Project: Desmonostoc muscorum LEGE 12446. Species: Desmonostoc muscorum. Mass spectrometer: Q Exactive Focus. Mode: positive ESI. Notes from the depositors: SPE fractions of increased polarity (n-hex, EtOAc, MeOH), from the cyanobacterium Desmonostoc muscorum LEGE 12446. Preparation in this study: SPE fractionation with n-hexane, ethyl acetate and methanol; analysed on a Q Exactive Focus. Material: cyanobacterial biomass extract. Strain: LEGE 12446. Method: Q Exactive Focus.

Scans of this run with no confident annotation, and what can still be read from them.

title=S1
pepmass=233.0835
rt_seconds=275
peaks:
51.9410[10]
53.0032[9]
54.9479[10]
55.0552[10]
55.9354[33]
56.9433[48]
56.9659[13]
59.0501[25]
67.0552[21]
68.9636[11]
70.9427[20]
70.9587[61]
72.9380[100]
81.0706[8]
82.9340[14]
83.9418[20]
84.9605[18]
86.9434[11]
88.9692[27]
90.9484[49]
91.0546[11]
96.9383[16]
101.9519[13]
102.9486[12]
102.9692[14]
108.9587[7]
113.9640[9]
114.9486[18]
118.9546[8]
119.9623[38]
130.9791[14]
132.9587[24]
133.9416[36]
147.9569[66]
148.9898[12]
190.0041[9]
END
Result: Probably not a sample metabolite as such: iron adduct ion, FeC9H21O3+.

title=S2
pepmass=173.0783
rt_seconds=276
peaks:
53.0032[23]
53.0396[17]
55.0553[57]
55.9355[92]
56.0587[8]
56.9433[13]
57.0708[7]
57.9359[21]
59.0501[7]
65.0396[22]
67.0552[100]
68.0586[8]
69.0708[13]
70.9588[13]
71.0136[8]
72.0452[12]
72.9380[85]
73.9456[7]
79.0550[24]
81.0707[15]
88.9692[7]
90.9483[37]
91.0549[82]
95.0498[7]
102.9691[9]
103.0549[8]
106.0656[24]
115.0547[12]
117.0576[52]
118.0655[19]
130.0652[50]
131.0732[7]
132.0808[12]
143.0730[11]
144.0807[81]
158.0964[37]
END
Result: Tentative composition C6H14NaO4+. Some main peaks are unassigned, so the spectrum may be mixed.

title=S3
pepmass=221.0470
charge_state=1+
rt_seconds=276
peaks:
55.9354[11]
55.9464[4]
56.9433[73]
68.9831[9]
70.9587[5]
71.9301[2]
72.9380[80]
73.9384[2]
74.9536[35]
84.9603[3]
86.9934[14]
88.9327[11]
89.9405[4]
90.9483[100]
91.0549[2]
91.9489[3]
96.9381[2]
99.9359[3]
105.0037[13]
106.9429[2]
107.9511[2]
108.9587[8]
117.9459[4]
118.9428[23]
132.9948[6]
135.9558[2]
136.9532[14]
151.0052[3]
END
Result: Likely inorganic or metal-containing ion.

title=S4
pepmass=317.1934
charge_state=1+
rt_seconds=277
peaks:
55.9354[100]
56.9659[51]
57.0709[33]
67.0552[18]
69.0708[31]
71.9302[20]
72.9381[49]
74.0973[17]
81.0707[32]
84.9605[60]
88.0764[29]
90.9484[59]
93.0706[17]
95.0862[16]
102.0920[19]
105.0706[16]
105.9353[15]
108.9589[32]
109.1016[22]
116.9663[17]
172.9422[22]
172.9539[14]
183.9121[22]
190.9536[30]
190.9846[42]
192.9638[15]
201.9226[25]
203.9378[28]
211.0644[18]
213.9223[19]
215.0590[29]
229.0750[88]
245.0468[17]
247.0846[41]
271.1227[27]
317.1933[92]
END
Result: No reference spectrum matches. No formula scored well. Small ions: 109.1016 C8H13+, 105.0706 C8H9+, 102.0920 C5H12NO+, 95.0862 C7H11+, 93.0706 C7H9+, 88.0764 C4H10NO+, 81.0707 C6H9+, 74.0973 C4H12N+, 69.0708 C5H9+, 67.0552 C5H7+.

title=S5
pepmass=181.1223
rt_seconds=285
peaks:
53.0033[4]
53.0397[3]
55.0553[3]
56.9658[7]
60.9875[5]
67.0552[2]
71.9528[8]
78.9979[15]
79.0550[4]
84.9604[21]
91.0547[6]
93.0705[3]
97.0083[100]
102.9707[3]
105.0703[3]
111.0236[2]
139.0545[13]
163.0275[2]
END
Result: Ion C11H17O2+, likely [M+H]+ of C11H16O2; structure open. Some main peaks are unassigned, so the spectrum may be mixed.

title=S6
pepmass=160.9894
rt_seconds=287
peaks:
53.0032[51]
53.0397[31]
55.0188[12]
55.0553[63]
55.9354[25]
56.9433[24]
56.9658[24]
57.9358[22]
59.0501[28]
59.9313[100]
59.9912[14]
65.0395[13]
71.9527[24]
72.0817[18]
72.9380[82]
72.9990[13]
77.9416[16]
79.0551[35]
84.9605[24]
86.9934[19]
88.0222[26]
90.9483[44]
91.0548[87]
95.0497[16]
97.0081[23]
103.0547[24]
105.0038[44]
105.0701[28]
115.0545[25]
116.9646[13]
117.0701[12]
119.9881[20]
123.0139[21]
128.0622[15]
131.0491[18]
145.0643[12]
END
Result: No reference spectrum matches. No formula scored well. Small ions: 65.0395 C5H5+.

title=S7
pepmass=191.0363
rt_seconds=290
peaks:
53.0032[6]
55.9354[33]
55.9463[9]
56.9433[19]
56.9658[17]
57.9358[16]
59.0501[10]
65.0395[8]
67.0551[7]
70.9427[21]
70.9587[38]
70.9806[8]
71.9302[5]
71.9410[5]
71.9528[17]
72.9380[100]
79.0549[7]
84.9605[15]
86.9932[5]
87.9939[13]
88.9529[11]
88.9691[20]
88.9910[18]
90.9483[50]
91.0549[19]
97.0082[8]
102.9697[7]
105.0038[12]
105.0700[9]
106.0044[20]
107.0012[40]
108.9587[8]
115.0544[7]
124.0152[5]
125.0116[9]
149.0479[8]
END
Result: Probably not a sample metabolite as such: iron adduct ion, FeC6H15O3+.

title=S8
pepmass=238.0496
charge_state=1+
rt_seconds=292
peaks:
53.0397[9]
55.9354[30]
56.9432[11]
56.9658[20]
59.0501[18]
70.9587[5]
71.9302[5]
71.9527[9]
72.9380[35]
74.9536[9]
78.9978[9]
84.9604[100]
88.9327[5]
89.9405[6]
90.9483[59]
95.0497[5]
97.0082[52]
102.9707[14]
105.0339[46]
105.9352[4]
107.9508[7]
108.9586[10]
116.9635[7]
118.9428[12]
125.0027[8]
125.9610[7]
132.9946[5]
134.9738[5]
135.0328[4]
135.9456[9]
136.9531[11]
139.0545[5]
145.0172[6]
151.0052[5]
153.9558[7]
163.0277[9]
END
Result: Likely inorganic or metal-containing ion.

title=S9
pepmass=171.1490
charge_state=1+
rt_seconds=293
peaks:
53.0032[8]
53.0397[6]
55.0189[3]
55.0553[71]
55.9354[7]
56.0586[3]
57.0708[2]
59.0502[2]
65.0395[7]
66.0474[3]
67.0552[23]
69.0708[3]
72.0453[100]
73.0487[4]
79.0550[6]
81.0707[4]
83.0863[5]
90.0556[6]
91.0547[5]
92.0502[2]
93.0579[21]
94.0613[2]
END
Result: Tentatively 3-Cyclohexyl-1,1-dimethylurea, CN(C)C(=O)NC1CCCCC1 (C9H18N2O, [M+H]+).
Chance of each structure for C9H18N2O [M+H]+: 3-Cyclohexyl-1,1-dimethylurea, CN(C)C(=O)NC1CCCCC1 0.55; none of these 0.45
Peak formulas, by exact mass: 53.0032: C3HO+ loss of C6H18N2; 53.0397: C4H5+ loss of C5H14N2O; 55.0553: C4H7+ loss of C5H12N2O; 65.0395: C5H5+ loss of C4H14N2O; 67.0552: C5H7+ loss of C4H12N2O; 72.0453: C3H6NO+ loss of C6H13N; 79.0550: C6H7+ loss of C3H12N2O; 81.0707: C6H9+ loss of C3H10N2O; 83.0863: C6H11+ loss of C3H8N2O; 91.0547: C7H7+ loss of C2H12N2O; 93.0579: C6H7N+•

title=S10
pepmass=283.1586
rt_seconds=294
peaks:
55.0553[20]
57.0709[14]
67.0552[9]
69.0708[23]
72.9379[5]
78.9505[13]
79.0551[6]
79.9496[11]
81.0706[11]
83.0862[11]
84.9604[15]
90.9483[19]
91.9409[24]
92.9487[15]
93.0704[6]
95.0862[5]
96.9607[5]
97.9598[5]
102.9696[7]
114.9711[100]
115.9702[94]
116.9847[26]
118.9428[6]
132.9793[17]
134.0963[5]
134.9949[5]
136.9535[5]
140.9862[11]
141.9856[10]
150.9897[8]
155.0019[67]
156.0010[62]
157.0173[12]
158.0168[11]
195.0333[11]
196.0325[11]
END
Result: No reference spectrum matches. No formula scored well. Small ions: 95.0862 C7H11+, 93.0704 C7H9+, 83.0862 C6H11+, 81.0706 C6H9+, 79.0551 C6H7+, 69.0708 C5H9+, 67.0552 C5H7+.

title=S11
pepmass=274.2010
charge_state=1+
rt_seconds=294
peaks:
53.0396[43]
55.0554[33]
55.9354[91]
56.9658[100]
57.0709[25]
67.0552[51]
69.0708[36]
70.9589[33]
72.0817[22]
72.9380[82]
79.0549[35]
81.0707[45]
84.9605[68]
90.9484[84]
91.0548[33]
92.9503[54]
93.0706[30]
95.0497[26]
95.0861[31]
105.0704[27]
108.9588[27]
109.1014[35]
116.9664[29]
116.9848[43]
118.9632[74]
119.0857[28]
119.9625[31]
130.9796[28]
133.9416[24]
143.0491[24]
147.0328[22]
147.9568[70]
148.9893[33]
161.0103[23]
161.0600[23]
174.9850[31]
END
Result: Tentative composition C14H28NO4+. Some main peaks are unassigned, so the spectrum may be mixed.

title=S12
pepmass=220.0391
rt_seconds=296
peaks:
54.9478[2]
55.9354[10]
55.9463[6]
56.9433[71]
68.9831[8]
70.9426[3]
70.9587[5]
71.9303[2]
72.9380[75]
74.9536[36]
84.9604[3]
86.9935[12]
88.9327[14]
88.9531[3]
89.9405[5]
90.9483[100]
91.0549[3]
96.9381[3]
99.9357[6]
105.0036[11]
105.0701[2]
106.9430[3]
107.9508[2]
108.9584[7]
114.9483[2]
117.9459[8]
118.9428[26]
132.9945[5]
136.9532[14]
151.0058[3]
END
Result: Likely inorganic or metal-containing ion.

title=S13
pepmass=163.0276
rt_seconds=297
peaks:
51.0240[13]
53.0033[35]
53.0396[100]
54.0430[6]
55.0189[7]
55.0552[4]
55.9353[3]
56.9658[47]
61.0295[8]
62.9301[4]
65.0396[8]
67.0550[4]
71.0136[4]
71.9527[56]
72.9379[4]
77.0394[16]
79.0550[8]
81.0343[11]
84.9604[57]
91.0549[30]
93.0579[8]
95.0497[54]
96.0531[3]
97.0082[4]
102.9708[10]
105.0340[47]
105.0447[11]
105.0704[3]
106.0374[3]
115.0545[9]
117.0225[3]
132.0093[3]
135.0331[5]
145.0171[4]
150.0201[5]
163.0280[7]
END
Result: Probably not a sample metabolite as such: calcium adduct ion, CaC5H10NONa+.

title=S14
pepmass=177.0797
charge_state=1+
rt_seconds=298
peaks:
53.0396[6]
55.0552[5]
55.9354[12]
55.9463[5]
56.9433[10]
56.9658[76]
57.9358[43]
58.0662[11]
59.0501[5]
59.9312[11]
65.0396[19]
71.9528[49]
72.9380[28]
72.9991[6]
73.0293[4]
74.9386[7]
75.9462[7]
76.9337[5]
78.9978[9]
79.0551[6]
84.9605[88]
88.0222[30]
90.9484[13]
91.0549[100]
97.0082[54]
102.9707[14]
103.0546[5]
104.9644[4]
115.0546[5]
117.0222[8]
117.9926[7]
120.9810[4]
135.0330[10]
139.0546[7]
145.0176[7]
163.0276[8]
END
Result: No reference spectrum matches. No formula scored well. Small ions: 115.0546 C9H7+.

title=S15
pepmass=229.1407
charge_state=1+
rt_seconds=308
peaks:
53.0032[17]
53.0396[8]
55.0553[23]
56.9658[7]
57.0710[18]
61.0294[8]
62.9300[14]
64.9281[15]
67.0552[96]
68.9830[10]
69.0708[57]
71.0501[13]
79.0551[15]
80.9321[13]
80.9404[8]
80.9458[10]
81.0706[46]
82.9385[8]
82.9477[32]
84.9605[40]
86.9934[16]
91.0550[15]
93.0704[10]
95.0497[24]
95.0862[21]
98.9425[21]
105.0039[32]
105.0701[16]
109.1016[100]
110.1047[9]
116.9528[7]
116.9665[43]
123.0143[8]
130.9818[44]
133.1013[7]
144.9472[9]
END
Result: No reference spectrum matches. No formula scored well.
